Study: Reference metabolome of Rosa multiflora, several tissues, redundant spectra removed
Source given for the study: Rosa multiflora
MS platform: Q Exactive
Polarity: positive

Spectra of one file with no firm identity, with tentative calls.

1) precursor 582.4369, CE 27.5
67.0551:100[C5H7+] 489.3577:91[C30H49O5+] 109.1016:50[C8H13+] 81.0706:50[C6H9+] 95.0862:44[C7H11+] 547.3975:43 93.0705:42[C7H9+] 79.0550:39[C6H7+] 91.0549:34[C7H7+] 105.0703:30[C8H9+] 107.0859:24[C8H11+] 69.0708:23[C5H9+] 119.0857:23[C9H11+] 335.2590:23[C21H35O3+] 121.1013:22[C9H13+] 69.9972:20 135.1170:19[C10H15+] 55.0550:19[C4H7+] 71.0499:17[C4H7O+] 83.0862:17[C6H11+] 133.1016:15[C10H13+] 337.2733:15[C21H37O3+] 287.1851:13[C15H27O5+] 131.0856:12[C10H11+] 145.1015:12[C11H13+] 157.1012:11[C12H13+] 95.0498:10[C6H7O+] 147.1169:10[C11H15+] 81.0340:10[C5H5O+] 283.2654:9 137.0966:9[C9H13O+] 221.1539:9[C14H21O2+] 211.1321:9 57.0344:8[C3H5O+] 285.1700:8[C15H25O5+] 171.1177:8[C13H15+]
Which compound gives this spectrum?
Likely formula C33H56O7 ([M+NH4]+, ion C33H60NO7+). Confidence 0.78.

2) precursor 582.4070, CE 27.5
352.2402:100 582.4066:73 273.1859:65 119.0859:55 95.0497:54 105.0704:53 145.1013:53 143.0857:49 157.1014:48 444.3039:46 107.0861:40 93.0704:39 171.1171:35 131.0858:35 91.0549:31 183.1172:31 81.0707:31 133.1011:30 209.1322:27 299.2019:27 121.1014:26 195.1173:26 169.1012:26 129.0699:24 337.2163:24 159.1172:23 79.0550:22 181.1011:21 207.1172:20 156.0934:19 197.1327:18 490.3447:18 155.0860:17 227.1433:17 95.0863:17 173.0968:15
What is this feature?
By mass alone: 171.1171 C13H15+, 169.1012 C13H13+, 159.1172 C12H15+, 157.1014 C12H13+, 155.0860 C12H11+, 145.1013 C11H13+, 143.0857 C11H11+, 133.1011 C10H13+, 131.0858 C10H11+, 129.0699 C10H9+, 121.1014 C9H13+, 119.0859 C9H11+, 107.0861 C8H11+, 105.0704 C8H9+, 95.0497 C6H7O+, 93.0704 C7H9+, 91.0549 C7H7+. Often a marker: 91.0549 (benzyl or tropylium); isomers are possible.

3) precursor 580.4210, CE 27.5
227.1279:100[C12H19O4+] 337.2741:96[C21H37O3+] 283.1540:93[C15H23O5+] 545.3835:80[C33H53O6+] 81.0706:76[C6H9+] 95.0861:74[C7H11+] 67.0551:74[C5H7+] 93.0705:60[C7H9+] 163.1121:51[C11H15O+] 79.0550:49[C6H7+] 135.1170:47[C10H15+] 107.0860:43[C8H11+] 91.0546:32[C7H7+] 69.0708:31[C5H9+] 145.1013:31[C11H13+] 55.0552:30[C4H7+] 121.1013:23[C9H13+] 109.1016:21[C8H13+] 83.0863:20[C6H11+] 105.0704:19[C8H9+] 119.0856:18[C9H11+] 181.1226:17[C11H17O2+] 57.0343:14[C3H5O+] 285.1694:12[C15H25O5+] 530.3915:12 133.1014:12[C10H13+] 335.2591:12[C21H35O3+] 107.0496:11[C7H7O+] 117.0702:10[C9H9+] 147.1169:10[C11H15+] 95.0497:10[C6H7O+] 548.4014:9 83.0499:6[C5H7O+] 81.0341:6[C5H5O+] 55.0188:6[C3H3O+] 121.0653:6[C8H9O+]
Which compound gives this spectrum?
Best ion formula, uncertain: C33H58NO7+.

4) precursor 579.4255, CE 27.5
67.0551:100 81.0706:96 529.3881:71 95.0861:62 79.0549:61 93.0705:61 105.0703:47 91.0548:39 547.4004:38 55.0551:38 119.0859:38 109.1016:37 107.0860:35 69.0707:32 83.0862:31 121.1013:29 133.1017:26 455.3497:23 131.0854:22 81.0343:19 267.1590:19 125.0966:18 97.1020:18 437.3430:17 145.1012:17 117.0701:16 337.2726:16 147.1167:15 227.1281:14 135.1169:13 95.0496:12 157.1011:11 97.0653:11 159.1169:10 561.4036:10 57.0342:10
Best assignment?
Neutral losses: CH4O to 547.4004. By mass alone: 159.1169 C12H15+, 157.1011 C12H13+, 147.1167 C11H15+, 145.1012 C11H13+, 135.1169 C10H15+, 133.1017 C10H13+, 131.0854 C10H11+, 125.0966 C8H13O+, 121.1013 C9H13+, 119.0859 C9H11+, 117.0701 C9H9+, 109.1016 C8H13+, 107.0860 C8H11+, 105.0703 C8H9+, 97.0653 C6H9O+, 95.0861 C7H11+, 95.0496 C6H7O+, 93.0705 C7H9+, 91.0548 C7H7+, 83.0862 C6H11+, 81.0706 C6H9+, 79.0549 C6H7+. Often a marker: 91.0548 (benzyl or tropylium); isomers are possible.

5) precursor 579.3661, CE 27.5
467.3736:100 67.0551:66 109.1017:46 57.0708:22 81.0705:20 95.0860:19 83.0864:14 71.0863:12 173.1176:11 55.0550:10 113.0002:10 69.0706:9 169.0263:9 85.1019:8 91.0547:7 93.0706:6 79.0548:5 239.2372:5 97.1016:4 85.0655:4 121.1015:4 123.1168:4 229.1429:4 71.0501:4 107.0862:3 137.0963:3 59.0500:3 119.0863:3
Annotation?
By mass alone: 173.1176 C9H17O3+, 109.1017 C8H13+, 95.0860 C7H11+, 93.0706 C7H9+, 91.0547 C7H7+, 81.0705 C6H9+, 79.0548 C6H7+, 69.0706 C5H9+.

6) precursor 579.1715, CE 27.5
85.0292:100[C4H5O2+] 287.0553:86[C15H11O6+] 71.0500:78[C4H7O+] 329.0656:50[C17H13O7+] 397.0925:45[C21H17O8+] 433.1136:33[C21H21O10+] 129.0550:25[C6H9O3+] 299.0550:23[C16H11O6+] 415.1034:23[C21H19O9+] 379.0814:21 353.0673:18[C19H13O7+] 121.0288:14[C7H5O2+] 57.0345:13[C3H5O+] 83.0497:12[C5H7O+] 73.0291:11[C3H5O2+] 325.0721:9[C18H13O6+] 117.0552:9[C5H9O3+] 69.0342:9[C4H5O+] 163.0601:8[C6H11O5+] 311.0548:8[C17H11O6+] 111.0445:7[C6H7O2+] 351.0855:7 300.0625:5 75.0447:5[C3H7O2+] 99.0447:5[C5H7O2+] 283.0595:4 327.0851:4 127.0389:4 153.0562:4 55.0550:3 147.0653:3 163.0389:3 313.0686:3 70.9176:3 109.0290:3
What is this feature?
Likely formula C27H30O14 ([M+H]+, ion C27H31O14+). Confidence 0.99.
Structure candidates for C27H30O14 [M+H]+, most likely first: 0.23 CC1OC(OC2C(Oc3c(-c4ccc(O)cc4)oc4cc(O)cc(O)c4c3=O)OC(C)C(O)C2O)C(O)C(O)C1O | 0.04 CC1OC(OC2C(C)OC(Oc3c(-c4ccc(O)cc4)oc4cc(O)cc(O)c4c3=O)C(O)C2O)C(O)C(O)C1O | 0.04 CC1OC(OC2C(O)C(C)OC(Oc3c(-c4ccc(O)cc4)oc4cc(O)cc(O)c4c3=O)C2O)C(O)C(O)C1O | 0.69 something else

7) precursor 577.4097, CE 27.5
67.0551:100[C5H7+] 81.0706:96[C6H9+] 79.0550:77[C6H7+] 95.0862:73[C7H11+] 93.0705:73[C7H9+] 527.3732:69[C33H51O5+] 545.3845:63[C33H53O6+] 105.0704:60[C8H9+] 91.0549:58[C7H7+] 119.0860:46[C9H11+] 107.0860:42[C8H11+] 55.0552:41[C4H7+] 121.1017:41[C9H13+] 109.1016:32[C8H13+] 147.1171:31[C11H15+] 131.0858:30[C10H11+] 267.1589:28[C15H23O4+] 69.0708:27[C5H9+] 145.1015:26[C11H13+] 133.1017:26[C10H13+] 135.1171:24[C10H15+] 117.0700:23[C9H9+] 159.1173:23[C12H15+] 97.1015:21[C7H13+] 227.1284:21[C12H19O4+] 83.0862:21[C6H11+] 81.0342:21[C5H5O+] 335.2591:19[C21H35O3+] 57.0343:18[C3H5O+] 435.3265:18 173.1324:17[C13H17+] 157.1015:17[C12H13+] 71.0501:17[C4H7O+] 453.3382:16 97.0654:16[C6H9O+] 125.0965:16[C8H13O+]
Which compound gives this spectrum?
Likely formula C34H56O7 ([M+H]+, ion C34H57O7+). Confidence 0.76.

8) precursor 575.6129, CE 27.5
95.0861:100[C7H11+] 81.0706:83[C6H9+] 57.0708:72[C4H9+] 69.0707:71[C5H9+] 83.0862:63[C6H11+] 109.1016:63[C8H13+] 71.0863:60[C5H11+] 97.1017:56[C7H13+] 67.0551:49[C5H7+] 111.1173:40[C8H15+] 55.0551:39[C4H7+] 85.1019:37[C6H13+] 123.1171:27[C9H15+] 125.1328:18[C9H17+] 575.6100:17[C40H79O+ precursor] 557.6036:17[C40H77+] 137.1327:13[C10H17+] 165.1642:11[C12H21+] 79.0549:10[C6H7+] 93.0705:10[C7H9+] 151.1484:9[C11H19+] 139.1486:7[C10H19+] 99.1174:7[C7H15+] 91.0546:6 107.0860:5[C8H11+] 179.1796:4[C13H23+] 87.0448:4 53.0394:4 361.3829:4 121.1013:3
What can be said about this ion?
Best ion formula, uncertain: C40H79O+. Confidence 0.81.

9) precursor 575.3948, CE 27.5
189.1639:100[C14H21+] 73.0292:58[C3H5O2+] 119.0859:46[C9H11+] 191.1797:45[C14H23+] 105.0704:41[C8H9+] 575.3959:33[C34H55O7+ precursor] 107.0859:27[C8H11+] 95.0861:26[C7H11+] 133.1014:24[C10H13+] 121.1014:24[C9H13+] 93.0705:23[C7H9+] 425.3417:22[C29H45O2+] 147.1171:21[C11H15+] 81.0706:21[C6H9+] 207.1748:20[C14H23O+] 221.1540:20[C14H21O2+] 557.3835:19[C34H53O6+] 135.1170:18[C10H15+] 175.1483:18[C13H19+] 203.1434:17[C14H19O+] 407.3307:14[C29H43O+] 91.0548:14[C7H7+] 133.0652:13[C9H9O+] 339.2168:13[C19H31O5+] 109.1014:12[C8H13+] 443.3526:12[C29H47O3+] 145.1012:11[C11H13+] 79.0549:10[C6H7+] 187.1483:10[C14H19+] 69.0708:9[C5H9+] 159.1169:9[C12H15+] 67.0552:8[C5H7+] 193.1586:8[C13H21O+] 173.1328:7[C13H17+] 115.0394:7[C5H7O3+] 161.1331:7[C12H17+]
Identity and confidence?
Likely formula C34H54O7 ([M+H]+, ion C34H55O7+). Confidence 0.85.

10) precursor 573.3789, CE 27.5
189.1639:100[C14H21+] 73.0292:39[C3H5O2+] 191.1796:38[C14H23+] 119.0859:32[C9H11+] 105.0703:24[C8H9+] 219.1380:22[C14H19O2+] 133.1013:19[C10H13+] 207.1745:19[C14H23O+] 95.0862:16[C7H11+] 107.0860:14[C8H11+] 147.1169:14[C11H15+] 131.0857:14[C10H11+] 423.3256:13[C29H43O2+] 149.0598:13[C9H9O2+] 573.3766:12[C34H53O7+ precursor] 135.1170:12[C10H15+] 173.1326:12[C13H17+] 339.2169:11[C19H31O5+] 121.1014:11[C9H13+] 81.0706:10[C6H9+] 93.0705:10[C7H9+] 91.0549:10[C7H7+] 441.3360:8[C29H45O3+] 109.1015:8[C8H13+] 145.1014:7[C11H13+] 201.1274:6[C14H17O+] 67.0551:5[C5H7+] 131.0495:5[C9H7O+] 79.0550:5[C6H7+] 69.0707:5[C5H9+] 147.0804:5[C10H11O+] 187.1485:4[C14H19+] 99.0811:4[C6H11O+] 149.1328:4[C11H17+] 405.3175:4 159.1170:4[C12H15+]
Identity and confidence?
Likely formula C34H52O7 ([M+H]+, ion C34H53O7+). Confidence 0.84.
Structure candidates for C34H52O7 [M+H]+, most likely first: 0.26 C=C1CCC2(C(=O)O)CCC3(C)C(=CCC4C5(C)CCC(OC6OCC(O)C(O)C6O)C(C)(C)C5CCC43C)C2C1 | 0.74 something else

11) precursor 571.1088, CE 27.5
153.0184:100[C7H5O4+] 105.0340:43[C7H5O+] 237.0395:11[C11H9O6+] 143.0340:6[C6H7O4+] 79.0186:6[C5H3O+] 191.0338:4[C10H7O4+] 125.0235:3
What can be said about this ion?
Best ion formula, uncertain: C27H23O14+. Confidence 0.79.

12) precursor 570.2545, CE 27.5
361.1646:100[C20H25O6+] 181.0860:26[C10H13O3+] 167.0705:24[C9H11O3+] 303.0504:23[C15H11O7+] 268.0816:18[C12H14NO6+] 124.0397:18 189.0912:17[C12H13O2+] 161.0600:11[C10H9O2+] 343.1544:11[C20H23O5+] 106.0291:10 107.0495:8[C7H7O+] 137.0600:8[C8H9O2+] 163.0752:7[C10H11O2+] 91.0549:7[C7H7+] 285.1117:7[C17H17O4+] 317.1398:7[C18H21O5+] 207.1020:6[C12H15O3+] 151.0753:6[C9H11O2+] 85.0290:6[C4H5O2+] 315.1218:5 253.0862:5[C16H13O3+] 129.0701:5[C10H9+] 121.0653:5[C8H9O+] 105.0703:4[C8H9+] 165.0916:4 78.0344:4 81.0342:4 157.0654:4 225.0913:4 283.0973:4 123.0441:4 195.0809:3 131.0493:3 174.0679:3 257.1166:3 283.1320:3
Best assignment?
[M+NH4]+ of C27H36O12; a weak lead is COc1cc(C2Oc3c(OC)cc(CCCO)cc3C2COC2OC(CO)C(O)C(O)C2O)cc(OC)c1O or something close to it. Class: 2-arylbenzofuran flavonoids. Confidence 0.52.
Structure candidates for C27H36O12 [M+NH4]+, most likely first: 0.29 COc1cc(C2Oc3c(OC)cc(CCCO)cc3C2COC2OC(CO)C(O)C(O)C2O)cc(OC)c1O | 0.71 something else

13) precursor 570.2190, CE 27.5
91.0549:100[C7H7+] 85.0291:73[C4H5O2+] 107.0497:67[C7H7O+] 145.0498:30[C6H9O4+] 97.0292:18[C5H5O2+] 127.0393:13[C6H7O3+] 69.0344:13[C4H5O+] 163.0602:10[C6H11O5+] 61.0292:7[C2H5O2+] 99.0811:6[C6H11O+] 184.0733:6 109.0289:6[C6H5O2+] 81.0341:5[C5H5O+] 193.1588:4[C13H21O+] 53.0395:4[C4H5+] 163.0394:4 99.0444:3 151.0395:3 229.0861:3
Best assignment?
[M+NH4]+ of C26H32O13; a weak lead is O=C(OCc1ccccc1)c1ccccc1OC1OC(COC2OC(CO)C(O)C(O)C2O)C(O)C(O)C1O or something close to it. Confidence 0.52.
Structure candidates for C26H32O13 [M+NH4]+, most likely first: 0.18 O=C(OCc1ccccc1)c1ccccc1OC1OC(COC2OC(CO)C(O)C(O)C2O)C(O)C(O)C1O | 0.82 something else

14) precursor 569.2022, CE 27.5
137.0599:100[C8H9O2+] 151.0392:58[C8H7O3+] 221.0811:45[C12H13O4+] 55.0188:35[C3H3O+] 175.0757:30[C11H11O2+] 569.2011:24[C30H33O11+ precursor] 373.1284:22[C20H21O7+] 161.0599:16[C10H9O2+] 131.0494:15[C9H7O+] 147.0441:14[C9H7O2+] 287.0552:11[C15H11O6+] 143.0493:9[C10H7O+] 122.0366:9 103.0548:9[C8H7+] 121.0288:9[C7H5O2+] 191.0705:8[C11H11O3+] 119.0495:8[C8H7O+] 259.0968:8[C15H15O4+] 115.0545:8[C9H7+] 219.0655:8[C12H11O4+] 203.0708:8[C12H11O3+] 159.0443:8[C10H7O2+] 179.0704:7[C10H11O3+] 153.0548:7[C8H9O3+] 177.0551:6[C10H9O3+] 91.0551:6[C7H7+] 149.0599:6[C9H9O2+] 193.0856:6[C11H13O3+] 160.0523:5 105.0704:5[C8H9+] 133.0647:5[C9H9O+] 163.0754:5[C10H11O2+] 69.9368:5 65.0393:4[C5H5+] 343.1176:4 167.0705:4
What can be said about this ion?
Best ion formula, uncertain: C30H33O11+. Confidence 0.83.

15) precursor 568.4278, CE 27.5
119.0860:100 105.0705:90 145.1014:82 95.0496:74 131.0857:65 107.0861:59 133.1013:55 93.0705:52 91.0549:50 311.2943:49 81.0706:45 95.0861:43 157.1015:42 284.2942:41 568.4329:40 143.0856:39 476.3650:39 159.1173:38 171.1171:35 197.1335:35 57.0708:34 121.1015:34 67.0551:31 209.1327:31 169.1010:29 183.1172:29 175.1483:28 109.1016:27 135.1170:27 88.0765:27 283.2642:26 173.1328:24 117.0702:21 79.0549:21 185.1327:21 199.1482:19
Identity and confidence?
By mass alone: 173.1328 C13H17+, 171.1171 C13H15+, 169.1010 C13H13+, 159.1173 C12H15+, 157.1015 C12H13+, 145.1014 C11H13+, 143.0856 C11H11+, 135.1170 C10H15+, 133.1013 C10H13+, 131.0857 C10H11+, 121.1015 C9H13+, 119.0860 C9H11+, 117.0702 C9H9+, 109.1016 C8H13+, 107.0861 C8H11+, 105.0705 C8H9+, 95.0861 C7H11+, 95.0496 C6H7O+, 93.0705 C7H9+, 91.0549 C7H7+, 81.0706 C6H9+, 79.0549 C6H7+. Often a marker: 91.0549 (benzyl or tropylium); isomers are possible. Formula candidates: C36H59NO2P+ (96% of fragment height).

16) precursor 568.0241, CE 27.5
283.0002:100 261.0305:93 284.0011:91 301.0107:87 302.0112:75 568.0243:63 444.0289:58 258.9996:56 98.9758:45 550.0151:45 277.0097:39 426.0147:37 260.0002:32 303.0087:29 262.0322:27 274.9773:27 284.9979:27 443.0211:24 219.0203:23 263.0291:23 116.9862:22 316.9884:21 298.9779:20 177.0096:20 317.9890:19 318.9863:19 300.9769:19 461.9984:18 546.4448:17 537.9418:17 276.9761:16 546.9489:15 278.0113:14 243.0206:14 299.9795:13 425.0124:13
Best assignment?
Neutral losses: H2O to 550.0151. Formula candidates: C18H16ClFN3O15+ (100% of fragment height).
